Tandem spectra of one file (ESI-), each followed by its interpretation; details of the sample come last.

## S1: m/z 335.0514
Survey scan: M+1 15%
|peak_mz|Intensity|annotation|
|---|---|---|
|85.9146|13||
|148.0866|12||
|259.1454|14||
|265.0482|100|C14H8F3O2- (piece *C(c1ccc(O)cc1)(c1ccc(O)cc1)C(F)(F)F)|
|301.2336|39||
|335.0506|93|C15H9F6O2- (precursor)|
ID: Likely Bisphenol AF, Oc1ccc(C(c2ccc(O)cc2)(C(F)(F)F)C(F)(F)F)cc1 (C15H10F6O2, [M-H]-). Estimated probability 0.71. Retention time: 16.7 min. CE 25.
Candidates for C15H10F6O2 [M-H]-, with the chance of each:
- Bisphenol AF, Oc1ccc(C(c2ccc(O)cc2)(C(F)(F)F)C(F)(F)F)cc1 (71%)
- Oc1ccccc1C(c1ccccc1O)(C(F)(F)F)C(F)(F)F (5%)
- something else (24%)

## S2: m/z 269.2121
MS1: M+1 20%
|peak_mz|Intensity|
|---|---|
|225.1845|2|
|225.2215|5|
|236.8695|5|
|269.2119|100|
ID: Tentative composition C16H29O3-. Retention time: 16.7 min. CE 25.

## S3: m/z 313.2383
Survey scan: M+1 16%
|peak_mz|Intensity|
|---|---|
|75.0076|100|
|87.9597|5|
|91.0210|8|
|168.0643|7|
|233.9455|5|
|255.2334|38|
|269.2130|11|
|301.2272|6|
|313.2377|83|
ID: Likely formula C18H34O4 ([M-H]-, ion C18H33O4-). Retention time: 16.8 min. CE 25.

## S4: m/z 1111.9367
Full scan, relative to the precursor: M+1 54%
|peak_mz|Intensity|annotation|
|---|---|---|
|78.9582|4||
|116.8787|4||
|122.9844|3||
|168.0428|16|C4H11NO4P-|
|283.2639|29|C18H35O2-|
|301.2290|22||
|481.6849|4||
|485.7255|4||
|716.4315|5||
|767.6428|59|C45H88N2O5P-|
|776.1431|4||
|1051.9147|100|C63H124N2O7P-|
ID: Tentative composition C65H128N2O9P-. Estimated probability 0.58. Retention time: 16.8 min. CE 25.
Candidates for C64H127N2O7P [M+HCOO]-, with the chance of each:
- CCCCCCCCCCCCC=CC(OC(=O)CCCCCCCCCCCCCCCCC)C(COP(=O)([O-])OCC[N+](C)(C)C)NC(=O)CCCCCCCCCCCCCCCCCCCCCCC (25%)
- something else (75%)

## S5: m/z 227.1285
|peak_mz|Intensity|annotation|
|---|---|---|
|104.8997|8||
|130.9829|13||
|142.9077|11||
|158.9774|65||
|165.1275|35|C11H17O-|
|183.1014|19||
|183.1384|94|C11H19O2-|
|209.1179|22|C12H17O3-|
|213.2048|10||
|227.1281|100|C12H19O4- (precursor)|
ID: A weak lead: FA 12:2;O2, C12H20O4, [M-H]-. Estimated probability 0.53. The spectrum may be mixed. Retention time: 16.8 min. CE 25.

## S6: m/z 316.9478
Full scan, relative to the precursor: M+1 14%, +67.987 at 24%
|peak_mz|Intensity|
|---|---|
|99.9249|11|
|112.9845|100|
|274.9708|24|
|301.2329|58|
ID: Reads as inorganic or metal-containing ion. Estimated probability 0.65. Retention time: 16.8 min. CE 25.

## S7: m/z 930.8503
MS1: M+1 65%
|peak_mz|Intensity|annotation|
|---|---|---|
|91.0467|12||
|168.0589|16|C12H8O-•|
|255.2318|100|C16H31O2-|
|281.2487|36|C18H33O2-|
|313.9781|15||
|479.0418|14||
|874.5403|15||
|916.6770|16||
ID: Tentative composition C59H112NO6-. Estimated probability 0.69. Retention time: 16.9 min. CE 25.

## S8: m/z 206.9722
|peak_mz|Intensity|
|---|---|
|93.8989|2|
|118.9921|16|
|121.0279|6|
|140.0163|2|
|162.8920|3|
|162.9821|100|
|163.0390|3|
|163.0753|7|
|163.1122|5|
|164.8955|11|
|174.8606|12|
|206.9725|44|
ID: Reads as inorganic or metal-containing ion. A better scan would help confirm this. Estimated probability 0.78. The spectrum may be mixed. Retention time: 16.9 min. CE 25.

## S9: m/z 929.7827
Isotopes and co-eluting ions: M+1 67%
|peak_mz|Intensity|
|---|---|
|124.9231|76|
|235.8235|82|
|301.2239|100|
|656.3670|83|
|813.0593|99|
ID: Tentative composition C58H105O8-. Much of the strong signal is not assigned to this ion. Retention time: 16.9 min. CE 25.

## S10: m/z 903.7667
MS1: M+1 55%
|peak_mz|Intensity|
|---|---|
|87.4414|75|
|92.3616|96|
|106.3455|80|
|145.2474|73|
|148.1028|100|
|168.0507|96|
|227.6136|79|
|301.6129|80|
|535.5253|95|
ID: Tentative composition C56H103O8-. Much of the strong signal is not assigned to this ion. Retention time: 16.9 min. CE 25.

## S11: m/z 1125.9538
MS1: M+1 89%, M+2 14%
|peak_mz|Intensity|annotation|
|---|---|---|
|78.9575|5||
|168.0426|11|C4H11NO4P-|
|283.2641|45|C18H35O2-|
|295.3596|4||
|301.2104|14||
|466.3595|4||
|699.2442|5||
|781.6603|72|C46H90N2O5P-|
|1065.6862|7||
|1065.9319|100|C64H126N2O7P-|
ID: Tentatively CCCCCCCCCCCCCC=CC(OC(=O)CCCCCCCCCCCCCCCCC)C(COP(=O)([O-])OCC[N+](C)(C)C)NC(=O)CCCCCCCCCCCCCCCCCCCCCCC or a related isomer (C65H129N2O7P, [M+HCOO]-). Estimated probability 0.51. Retention time: 16.9 min. CE 25.
Candidates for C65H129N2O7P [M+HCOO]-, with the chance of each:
- CCCCCCCCCCCCCC=CC(OC(=O)CCCCCCCCCCCCCCCCC)C(COP(=O)([O-])OCC[N+](C)(C)C)NC(=O)CCCCCCCCCCCCCCCCCCCCCCC (16%)
- CCCCCCCCCCCC=CC(OC(=O)CCCCCCCCCCCCCCCCC)C(COP(=O)([O-])OCC[N+](C)(C)C)NC(=O)CCCCCCCCCCCCCCCCCCCCCCCCC (7%)
- something else (77%)

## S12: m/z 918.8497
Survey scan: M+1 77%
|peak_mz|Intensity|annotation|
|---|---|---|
|218.0622|5||
|226.8710|5||
|255.2330|100|C16H31O2-|
|301.2321|16||
|408.0066|5||
|526.0505|5||
|528.4965|6||
|839.2675|6||
|844.6267|7||
ID: Tentative composition C58H112NO6-. Likely class: Fatty Acyls. Estimated probability 0.87. Retention time: 16.9 min. CE 25.

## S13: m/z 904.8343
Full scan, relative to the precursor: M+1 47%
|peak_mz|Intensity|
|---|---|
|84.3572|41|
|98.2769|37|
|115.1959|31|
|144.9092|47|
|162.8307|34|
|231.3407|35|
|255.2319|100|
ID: The ion is C57H110NO6-. Much of the strong signal is not assigned to this ion. Retention time: 17.0 min. CE 25.

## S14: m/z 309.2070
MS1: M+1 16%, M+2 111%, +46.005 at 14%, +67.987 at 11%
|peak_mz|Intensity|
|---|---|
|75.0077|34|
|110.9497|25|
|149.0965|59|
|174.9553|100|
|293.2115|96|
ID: Tentative composition C18H29O4-. A better scan would help confirm this. Retention time: 17.0 min. CE 25.

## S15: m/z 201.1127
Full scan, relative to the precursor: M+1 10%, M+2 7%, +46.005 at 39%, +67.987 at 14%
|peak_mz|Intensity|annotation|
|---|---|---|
|97.0283|7||
|99.0077|3||
|111.0802|3||
|112.9382|4||
|133.0495|4||
|139.0756|6|C8H11O2-|
|139.1119|22|C9H15O-|
|156.8941|3||
|157.0863|10|C8H13O3-|
|157.1230|4|C9H17O2-|
|158.8918|17||
|159.8932|3||
|173.0224|3||
|175.0380|3||
|183.0654|6||
|183.1023|18|C10H15O3-|
|201.1124|100|C10H17O4- (precursor)|
ID: Likely formula C10H18O4 ([M-H]-, ion C10H17O4-). A better scan would help confirm this. Estimated probability 0.80. Retention time: 17.0 min. CE 25.
Candidates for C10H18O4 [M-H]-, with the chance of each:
- Sebacic acid, O=C(O)CCCCCCCCC(=O)O (39%)
- 3-hydroxy-4-oxodecanoic acid, CCCCCCC(=O)C(O)CC(=O)O (3%)
- something else (58%)

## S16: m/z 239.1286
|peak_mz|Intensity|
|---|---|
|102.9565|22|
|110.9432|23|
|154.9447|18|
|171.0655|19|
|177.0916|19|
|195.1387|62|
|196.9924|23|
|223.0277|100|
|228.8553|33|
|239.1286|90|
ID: Tentative composition C13H19O4-. This ion alone may not settle the call. The spectrum may be mixed. Retention time: 17.0 min. CE 25.

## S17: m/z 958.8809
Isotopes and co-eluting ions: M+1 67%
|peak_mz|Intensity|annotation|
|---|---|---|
|110.9475|4||
|134.9164|4||
|144.9402|4||
|231.2241|4||
|255.2313|4||
|279.2336|7|C18H31O2-|
|281.2477|24|C18H33O2-|
|283.2646|100|C18H35O2-|
|283.2928|3||
ID: Tentative composition C61H116NO6-. This ion alone may not settle the call. Estimated probability 0.55. Retention time: 17.0 min. CE 25.

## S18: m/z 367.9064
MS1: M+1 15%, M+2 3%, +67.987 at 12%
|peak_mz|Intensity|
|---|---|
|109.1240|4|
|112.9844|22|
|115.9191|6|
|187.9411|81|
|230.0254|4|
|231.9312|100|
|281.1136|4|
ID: Reads as inorganic or metal-containing ion. Estimated probability 0.80. Retention time: 17.0 min. CE 25.

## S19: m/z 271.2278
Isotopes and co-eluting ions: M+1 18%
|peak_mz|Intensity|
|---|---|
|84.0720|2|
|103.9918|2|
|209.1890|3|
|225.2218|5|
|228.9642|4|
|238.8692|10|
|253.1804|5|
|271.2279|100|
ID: Tentative composition C16H31O3-. A better scan would help confirm this. Retention time: 17.0 min. CE 25.

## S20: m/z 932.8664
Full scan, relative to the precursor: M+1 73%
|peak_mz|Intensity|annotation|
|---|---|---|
|167.9337|5||
|229.7609|9||
|255.2324|100|C16H31O2-|
|263.1308|5||
|283.2623|13||
|301.2209|7||
|737.1492|5||
ID: Tentative composition C59H114NO6-. A better scan would help confirm this. Estimated probability 0.75. Retention time: 17.1 min. CE 25.

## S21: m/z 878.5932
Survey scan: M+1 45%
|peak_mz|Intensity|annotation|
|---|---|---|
|79.9610|18||
|277.8427|27||
|283.2683|90||
|327.2326|100|C22H31O2-|
|508.3395|24|C25H51NO7P-|
|531.0040|20||
|645.6888|20||
|685.8583|24||
|700.5675|37|C47H74NO3-|
|740.0106|22||
|818.5707|81|C47H81NO8P-|
ID: A weak lead: PC 40:6, C48H84NO8P, [M+HCOO]-. A better scan would help confirm this. Estimated probability 0.62. Retention time: 17.1 min. CE 25.

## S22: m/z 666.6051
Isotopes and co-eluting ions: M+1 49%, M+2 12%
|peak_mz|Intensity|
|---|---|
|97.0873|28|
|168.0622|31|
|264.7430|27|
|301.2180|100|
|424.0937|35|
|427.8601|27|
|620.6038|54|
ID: Tentative composition C41H80NO5-. Retention time: 17.1 min. CE 25.

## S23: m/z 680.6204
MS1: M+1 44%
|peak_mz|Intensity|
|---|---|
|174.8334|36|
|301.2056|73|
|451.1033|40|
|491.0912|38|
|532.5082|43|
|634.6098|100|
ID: Tentative composition C42H82NO5-. Retention time: 17.1 min. CE 25.

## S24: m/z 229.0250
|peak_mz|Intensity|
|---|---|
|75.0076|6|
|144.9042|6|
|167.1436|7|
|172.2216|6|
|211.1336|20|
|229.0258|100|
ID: Reads as inorganic or metal-containing ion. A better scan would help confirm this. Estimated probability 0.78. The spectrum may be mixed. Retention time: 17.1 min. CE 25.

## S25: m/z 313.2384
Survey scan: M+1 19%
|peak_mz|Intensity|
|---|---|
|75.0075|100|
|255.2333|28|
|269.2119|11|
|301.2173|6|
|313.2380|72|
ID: Likely formula C18H34O4 ([M-H]-, ion C18H33O4-). Retention time: 17.1 min. CE 25.

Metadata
Instrument: Thermo Q Exactive Plus Orbitrap
Run type: pooled QC
Method: negative mode, reversed phase C18
This injection: chromatography: Reversed phase; ACQUITY UPLC CSH C18 (100 x 2.1mm,1.7um); material: Liver
Data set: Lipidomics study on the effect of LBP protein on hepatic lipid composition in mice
